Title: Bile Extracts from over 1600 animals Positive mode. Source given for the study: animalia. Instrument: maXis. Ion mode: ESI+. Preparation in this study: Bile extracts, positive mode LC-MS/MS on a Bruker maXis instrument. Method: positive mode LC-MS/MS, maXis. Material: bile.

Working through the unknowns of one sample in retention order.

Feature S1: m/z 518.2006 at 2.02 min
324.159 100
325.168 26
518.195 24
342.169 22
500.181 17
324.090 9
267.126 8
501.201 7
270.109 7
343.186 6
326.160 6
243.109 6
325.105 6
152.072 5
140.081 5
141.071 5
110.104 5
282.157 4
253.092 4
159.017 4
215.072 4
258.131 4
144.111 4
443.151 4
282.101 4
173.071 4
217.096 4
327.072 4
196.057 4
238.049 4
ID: Tentative composition C26H32NO10+. (p = 0.55).
Structure candidates for C26H31NO10 [M+H]+, most likely first: Naltrexone-3-glucuronide, O=C(O)C1OC(Oc2ccc3c4c2OC2C(=O)CCC5(O)C(C3)N(CC3CC3)CCC425)C(O)C(O)C1O: 0.34 | other: 0.66
Peaks: 141.071 C11H9+ | 152.072 C8H10NO2+ | 215.072 C13H11O3+ | 243.109 C8H19O8+ | 253.092 C9H17O8+ | 282.157 C11H24NO7+ | 324.159 C20H22NO3+ | 325.105 C19H17O5+ | 326.160 C16H24NO6+ | 342.169 C20H24NO4+

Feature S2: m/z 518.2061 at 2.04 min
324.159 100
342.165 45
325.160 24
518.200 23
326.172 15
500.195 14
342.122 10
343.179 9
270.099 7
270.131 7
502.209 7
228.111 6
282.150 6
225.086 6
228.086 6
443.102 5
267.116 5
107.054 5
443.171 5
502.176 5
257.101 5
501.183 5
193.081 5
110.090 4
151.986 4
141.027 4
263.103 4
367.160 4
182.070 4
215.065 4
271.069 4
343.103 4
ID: Losses from the precursor: H2O to 500.195. Tentative formulas, best first: C25H33N3O7P+, score 0.23.

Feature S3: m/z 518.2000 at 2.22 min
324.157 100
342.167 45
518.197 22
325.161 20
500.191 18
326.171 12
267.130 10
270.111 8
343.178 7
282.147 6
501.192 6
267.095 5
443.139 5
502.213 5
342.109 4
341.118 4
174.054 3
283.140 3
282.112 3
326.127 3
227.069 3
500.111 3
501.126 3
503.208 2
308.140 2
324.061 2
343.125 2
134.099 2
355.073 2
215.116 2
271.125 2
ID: [M+H]+ of C26H31NO10; a weak lead is Naltrexone-3-glucuronide, O=C(O)C1OC(Oc2ccc3c4c2OC2C(=O)CCC5(O)C(C3)N(CC3CC3)CCC425)C(O)C(O)C1O or something close to it. Likely class: Phenanthrenes and derivatives. (p = 0.51).
Structure candidates for C26H31NO10 [M+H]+, most likely first: Naltrexone-3-glucuronide, O=C(O)C1OC(Oc2ccc3c4c2OC2C(=O)CCC5(O)C(C3)N(CC3CC3)CCC425)C(O)C(O)C1O: 0.21 | O=C(O)C1OC(OC23CCC(=O)C4Oc5c(O)ccc6c5C42CCN(CC2CC2)C3C6)C(O)C(O)C1O (in silico): 0.07 | other: 0.72
Peaks: 270.111 C16H16NO3+ | 500.191 C26H30NO9+ loss of H2O | 518.197 precursor

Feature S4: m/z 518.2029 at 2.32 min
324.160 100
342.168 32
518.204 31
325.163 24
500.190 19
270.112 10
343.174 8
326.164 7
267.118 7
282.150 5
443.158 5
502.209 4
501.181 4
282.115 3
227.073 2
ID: [M+H]+ of C26H31NO10; a weak lead is Naltrexone-3-glucuronide, O=C(O)C1OC(Oc2ccc3c4c2OC2C(=O)CCC5(O)C(C3)N(CC3CC3)CCC425)C(O)C(O)C1O or something close to it. (p = 0.51).
Structure candidates for C26H31NO10 [M+H]+, most likely first: Naltrexone-3-glucuronide, O=C(O)C1OC(Oc2ccc3c4c2OC2C(=O)CCC5(O)C(C3)N(CC3CC3)CCC425)C(O)C(O)C1O: 0.21 | O=C(O)C1OC(OC23CCC(=O)C4Oc5c(O)ccc6c5C42CCN(CC2CC2)C3C6)C(O)C(O)C1O (in silico): 0.07 | other: 0.72
Peaks: 267.118 C21H15+ | 270.112 C16H16NO3+ | 282.150 C18H20NO2+ | 324.160 C20H22NO3+ | 500.190 C26H30NO9+ loss of H2O | 518.204 precursor

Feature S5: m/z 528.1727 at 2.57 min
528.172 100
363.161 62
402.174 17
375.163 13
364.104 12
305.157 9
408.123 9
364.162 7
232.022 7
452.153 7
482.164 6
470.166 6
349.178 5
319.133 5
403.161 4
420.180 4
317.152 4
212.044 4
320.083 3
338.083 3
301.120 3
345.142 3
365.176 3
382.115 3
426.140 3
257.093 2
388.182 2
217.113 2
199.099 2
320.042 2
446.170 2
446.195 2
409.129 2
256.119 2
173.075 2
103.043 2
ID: Tentative formulas, best first: C29H26N3O7+, score 0.09.

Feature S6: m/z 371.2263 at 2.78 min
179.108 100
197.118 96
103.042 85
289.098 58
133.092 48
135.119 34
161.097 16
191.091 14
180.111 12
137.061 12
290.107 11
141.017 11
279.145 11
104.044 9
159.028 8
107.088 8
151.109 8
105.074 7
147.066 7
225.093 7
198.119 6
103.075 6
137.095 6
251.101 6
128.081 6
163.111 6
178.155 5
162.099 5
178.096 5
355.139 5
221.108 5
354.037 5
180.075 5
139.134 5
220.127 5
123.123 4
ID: Tentative composition C16H35O9+. Another ion of the same compound would help confirm this. Some main peaks are unassigned, so the spectrum may be mixed.

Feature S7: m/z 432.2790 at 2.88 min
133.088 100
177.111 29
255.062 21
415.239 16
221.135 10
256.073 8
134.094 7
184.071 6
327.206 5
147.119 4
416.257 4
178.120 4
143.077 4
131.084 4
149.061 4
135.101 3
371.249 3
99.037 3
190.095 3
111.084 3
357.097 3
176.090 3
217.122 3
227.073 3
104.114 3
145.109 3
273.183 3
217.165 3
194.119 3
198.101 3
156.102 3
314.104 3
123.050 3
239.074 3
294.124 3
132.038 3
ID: Composition C18H42NO10+; not identified further. Likely class: Organooxygen compounds. A better scan would help confirm this. (p = 0.98).
Peaks: 177.111 C8H17O4+

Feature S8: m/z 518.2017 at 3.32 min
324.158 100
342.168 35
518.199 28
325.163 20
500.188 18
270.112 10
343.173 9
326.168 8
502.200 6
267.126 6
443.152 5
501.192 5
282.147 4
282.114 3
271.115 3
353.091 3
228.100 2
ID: [M+H]+ of C26H31NO10; a weak lead is Naltrexone-3-glucuronide, O=C(O)C1OC(Oc2ccc3c4c2OC2C(=O)CCC5(O)C(C3)N(CC3CC3)CCC425)C(O)C(O)C1O or something close to it. Likely class: Phenanthrenes and derivatives. (p = 0.51).
Structure candidates for C26H31NO10 [M+H]+, most likely first: Naltrexone-3-glucuronide, O=C(O)C1OC(Oc2ccc3c4c2OC2C(=O)CCC5(O)C(C3)N(CC3CC3)CCC425)C(O)C(O)C1O: 0.21 | O=C(O)C1OC(OC23CCC(=O)C4Oc5c(O)ccc6c5C42CCN(CC2CC2)C3C6)C(O)C(O)C1O (in silico): 0.07 | other: 0.72
Peaks: 270.112 C16H16NO3+ | 500.188 C26H30NO9+ loss of H2O | 518.199 precursor
